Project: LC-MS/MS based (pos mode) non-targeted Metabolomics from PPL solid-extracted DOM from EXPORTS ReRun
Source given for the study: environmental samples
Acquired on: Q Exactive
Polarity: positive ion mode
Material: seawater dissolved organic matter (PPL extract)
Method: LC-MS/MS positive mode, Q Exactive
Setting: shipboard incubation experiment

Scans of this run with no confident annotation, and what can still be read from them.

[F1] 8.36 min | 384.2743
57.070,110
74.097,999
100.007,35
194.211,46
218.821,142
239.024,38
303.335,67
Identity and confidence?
Tentative composition C21H38NO5+.
Peak assignments: 57.070: C4H9+; 74.097: C4H12N+

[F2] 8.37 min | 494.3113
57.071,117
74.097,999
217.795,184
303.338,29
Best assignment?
Tentative composition C27H44NO7+. This ion alone may not settle the call.
Peak assignments: 57.071: C4H9+; 74.097: C4H12N+

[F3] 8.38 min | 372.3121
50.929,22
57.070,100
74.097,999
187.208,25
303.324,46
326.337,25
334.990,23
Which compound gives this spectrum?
Tentative composition C21H42NO4+.
Peak assignments: 57.070: C4H9+; 74.097: C4H12N+

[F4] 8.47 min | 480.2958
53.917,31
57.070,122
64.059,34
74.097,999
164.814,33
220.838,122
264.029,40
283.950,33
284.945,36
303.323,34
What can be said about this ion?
Tentative composition C26H42NO7+. A better scan would help confirm this.
Peak assignments: 57.070: C4H9+; 74.097: C4H12N+

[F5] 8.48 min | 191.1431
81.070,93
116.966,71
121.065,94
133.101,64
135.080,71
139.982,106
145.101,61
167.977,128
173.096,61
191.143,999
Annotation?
The ion is C13H19O+.
Peak assignments: 81.070: C6H9+; 121.065: C8H9O+ (C5H10 lost); 133.101: C10H13+ (C3H6O lost); 135.080: C9H11O+ (C4H8 lost); 145.101: C11H13+ (C2H6O lost); 191.143: precursor

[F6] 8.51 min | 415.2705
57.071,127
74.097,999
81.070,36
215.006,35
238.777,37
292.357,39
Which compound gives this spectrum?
Ranked ion formulas (unconfirmed): C23H35N4O3+ 0.29. Fragments with one fitting formula: 74.097 C4H12N+.

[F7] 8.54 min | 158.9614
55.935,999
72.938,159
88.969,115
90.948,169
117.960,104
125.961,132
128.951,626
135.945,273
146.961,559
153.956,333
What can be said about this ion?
Reads as inorganic or metal-containing ion.

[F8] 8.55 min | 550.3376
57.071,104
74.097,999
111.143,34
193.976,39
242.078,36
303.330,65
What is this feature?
Fragments with one fitting formula: 74.097 C4H12N+, 57.071 C4H9+.

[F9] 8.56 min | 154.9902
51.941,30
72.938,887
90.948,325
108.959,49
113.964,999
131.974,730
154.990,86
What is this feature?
Reads as inorganic or metal-containing ion.

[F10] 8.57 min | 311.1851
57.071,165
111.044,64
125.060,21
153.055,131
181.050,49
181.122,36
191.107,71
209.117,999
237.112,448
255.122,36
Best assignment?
Ion C17H27O5+, likely [M+H]+ of C17H26O5; structure open.
Peak assignments: 57.071: C4H9+; 111.044: C6H7O2+; 153.055: C8H9O3+; 181.050: C9H9O4+; 191.107: C12H15O2+; 209.117: C12H17O3+; 237.112: C13H17O4+ (C4H10O lost)

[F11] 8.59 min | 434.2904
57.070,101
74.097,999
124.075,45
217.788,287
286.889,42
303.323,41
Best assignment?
Tentative composition C25H40NO5+. A better scan would help confirm this.
Peak assignments: 57.070: C4H9+

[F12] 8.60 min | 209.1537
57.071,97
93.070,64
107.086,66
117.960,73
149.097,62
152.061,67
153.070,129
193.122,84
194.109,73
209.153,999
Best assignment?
The ion is C13H21O2+.
Peak assignments: 57.071: C4H9+; 93.070: C7H9+; 107.086: C8H11+; 149.097: C10H13O+ (C3H8O lost); 193.122: C12H17O2+ (CH4 lost); 209.153: precursor

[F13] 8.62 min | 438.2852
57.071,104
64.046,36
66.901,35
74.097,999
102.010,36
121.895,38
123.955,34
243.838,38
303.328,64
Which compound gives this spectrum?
Tentative composition C24H40NO6+. A better scan would help confirm this.
Peak assignments: 57.071: C4H9+; 74.097: C4H12N+

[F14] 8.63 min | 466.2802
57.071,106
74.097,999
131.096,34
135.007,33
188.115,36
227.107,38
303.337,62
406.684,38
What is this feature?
Fragments with one fitting formula: 74.097 C4H12N+, 57.071 C4H9+.

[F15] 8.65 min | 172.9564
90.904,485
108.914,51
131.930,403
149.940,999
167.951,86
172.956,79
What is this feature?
Reads as inorganic or metal-containing ion.

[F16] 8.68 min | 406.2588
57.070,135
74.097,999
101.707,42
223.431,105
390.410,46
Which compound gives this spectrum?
Tentative composition C23H36NO5+.
Peak assignments: 57.070: C4H9+; 74.097: C4H12N+

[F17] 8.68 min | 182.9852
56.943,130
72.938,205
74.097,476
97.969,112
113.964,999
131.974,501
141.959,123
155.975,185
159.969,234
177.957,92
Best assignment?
Reads as inorganic or metal-containing ion.

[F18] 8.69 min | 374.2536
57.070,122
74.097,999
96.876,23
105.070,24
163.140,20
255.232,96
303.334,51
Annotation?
Tentative composition C19H36NO6+.
Peak assignments: 57.070: C4H9+; 74.097: C4H12N+; 255.232: C16H31O2+

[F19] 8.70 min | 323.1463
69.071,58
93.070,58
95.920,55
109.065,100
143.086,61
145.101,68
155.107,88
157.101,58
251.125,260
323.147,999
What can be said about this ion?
Tentative composition C15H24NaO6+.
Peak assignments: 69.071: C5H9+; 93.070: C7H9+; 109.065: C7H9O+; 143.086: C11H11+; 145.101: C11H13+; 155.107: C9H15O2+; 157.101: C12H13+; 251.125: C12H20NaO4+ (C3H4O2 lost); 323.147: precursor
Structure candidates for C15H24O6 [M+Na]+, most likely first: 10% 2-[2-(2-prop-2-enoyloxypropoxy)propoxy]propyl prop-2-enoate, C=CC(=O)OCC(C)OCC(C)OCC(C)OC(=O)C=C; 4% C=CC(=O)OC(C)COCC(C)OCC(C)OC(=O)C=C; 86% not listed

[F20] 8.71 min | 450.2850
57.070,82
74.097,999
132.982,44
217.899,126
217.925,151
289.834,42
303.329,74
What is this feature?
Tentative composition C25H40NO6+. A better scan would help confirm this.
Peak assignments: 57.070: C4H9+; 74.097: C4H12N+

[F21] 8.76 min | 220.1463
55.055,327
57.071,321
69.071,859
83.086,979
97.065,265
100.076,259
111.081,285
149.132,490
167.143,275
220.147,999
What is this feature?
Fragments with one fitting formula: 167.143 C11H19O+, 111.081 C7H11O+, 100.076 C5H10NO+, 97.065 C6H9O+, 83.086 C6H11+, 69.071 C5H9+, 57.071 C4H9+, 55.055 C4H7+.

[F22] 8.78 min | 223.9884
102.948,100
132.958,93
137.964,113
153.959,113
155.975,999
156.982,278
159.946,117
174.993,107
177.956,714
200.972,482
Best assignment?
Reads as inorganic or metal-containing ion.

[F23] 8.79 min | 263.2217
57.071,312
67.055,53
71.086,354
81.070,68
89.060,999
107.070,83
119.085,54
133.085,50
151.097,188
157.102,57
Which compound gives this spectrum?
Tentatively 2-[2-(2-octoxyethoxy)ethoxy]ethanol, CCCCCCCCOCCOCCOCCO (C14H30O4, [M+H]+). Likely class: Organooxygen compounds.
Peak assignments: 57.071: C4H9+; 67.055: C5H7+; 71.086: C5H11+; 81.070: C6H9+; 107.070: C4H11O3+; 119.085: C9H11+; 151.097: C6H15O4+
Structure candidates for C14H30O4 [M+H]+, most likely first: 69% 2-[2-(2-octoxyethoxy)ethoxy]ethanol, CCCCCCCCOCCOCCOCCO; 4% 2-[2-[2-(2-ethylhexoxy)ethoxy]ethoxy]ethanol, CCCCC(CC)COCCOCCOCCO; 27% not listed

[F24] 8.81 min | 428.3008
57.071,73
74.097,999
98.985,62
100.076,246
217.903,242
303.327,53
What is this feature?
Tentative composition C23H42NO6+. A better scan would help confirm this.
Peak assignments: 57.071: C4H9+; 74.097: C4H12N+; 100.076: C5H10NO+

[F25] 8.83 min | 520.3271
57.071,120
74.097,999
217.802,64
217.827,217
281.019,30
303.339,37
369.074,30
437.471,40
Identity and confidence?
Ranked ion formulas (unconfirmed): C29H46NO7+ 0.49. Fragments with one fitting formula: 74.097 C4H12N+, 57.071 C4H9+.

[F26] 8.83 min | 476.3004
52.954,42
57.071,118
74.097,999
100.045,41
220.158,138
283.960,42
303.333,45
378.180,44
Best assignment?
Tentative composition C27H42NO6+. A better scan would help confirm this.
Peak assignments: 57.071: C4H9+; 74.097: C4H12N+

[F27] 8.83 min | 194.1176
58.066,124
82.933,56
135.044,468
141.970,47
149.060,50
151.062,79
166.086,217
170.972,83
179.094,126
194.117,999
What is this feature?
Ion C11H16NO2+, likely [M+H]+ of C11H15NO2; structure open. A better scan would help confirm this.
Peak assignments: 58.066: C3H8N+; 135.044: C8H7O2+ (C3H9N lost); 149.060: C9H9O2+ (C2H7N lost); 151.062: C8H9NO2+•; 166.086: C9H12NO2+ (C2H4 lost); 194.117: precursor

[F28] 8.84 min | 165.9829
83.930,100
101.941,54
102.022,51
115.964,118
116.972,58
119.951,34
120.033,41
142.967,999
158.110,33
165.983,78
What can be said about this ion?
Reads as inorganic or metal-containing ion.

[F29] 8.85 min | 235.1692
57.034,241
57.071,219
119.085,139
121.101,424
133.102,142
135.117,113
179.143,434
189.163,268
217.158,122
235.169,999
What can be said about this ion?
Ion C15H23O2+, likely [M+H]+ of C15H22O2; structure open.
Peak assignments: 57.034: C3H5O+; 57.071: C4H9+; 119.085: C9H11+; 121.101: C9H13+; 133.102: C10H13+; 135.117: C10H15+; 179.143: C12H19O+ (C3H4O lost); 189.163: C14H21+ (CH2O2 lost); 217.158: C15H21O+ (H2O lost); 235.169: precursor

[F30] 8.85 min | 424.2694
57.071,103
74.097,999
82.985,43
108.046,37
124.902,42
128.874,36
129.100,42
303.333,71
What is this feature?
Tentative composition C23H38NO6+. This ion alone may not settle the call.
Peak assignments: 57.071: C4H9+; 74.097: C4H12N+

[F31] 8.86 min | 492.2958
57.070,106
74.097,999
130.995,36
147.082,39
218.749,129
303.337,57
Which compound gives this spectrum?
Fragments with one fitting formula: 74.097 C4H12N+, 57.070 C4H9+.

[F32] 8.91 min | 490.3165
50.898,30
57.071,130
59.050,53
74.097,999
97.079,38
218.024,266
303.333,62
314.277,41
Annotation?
Tentative composition C28H44NO6+. A better scan would help confirm this.
Peak assignments: 57.071: C4H9+; 59.050: C3H7O+; 74.097: C4H12N+

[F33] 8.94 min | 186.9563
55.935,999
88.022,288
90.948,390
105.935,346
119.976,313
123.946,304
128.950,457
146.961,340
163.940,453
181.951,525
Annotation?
Reads as inorganic or metal-containing ion.

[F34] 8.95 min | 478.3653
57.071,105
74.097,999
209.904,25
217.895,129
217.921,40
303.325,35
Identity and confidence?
Ranked ion formulas (unconfirmed): C25H53NO5P+ 0.09. Fragments with one fitting formula: 74.097 C4H12N+, 57.071 C4H9+.
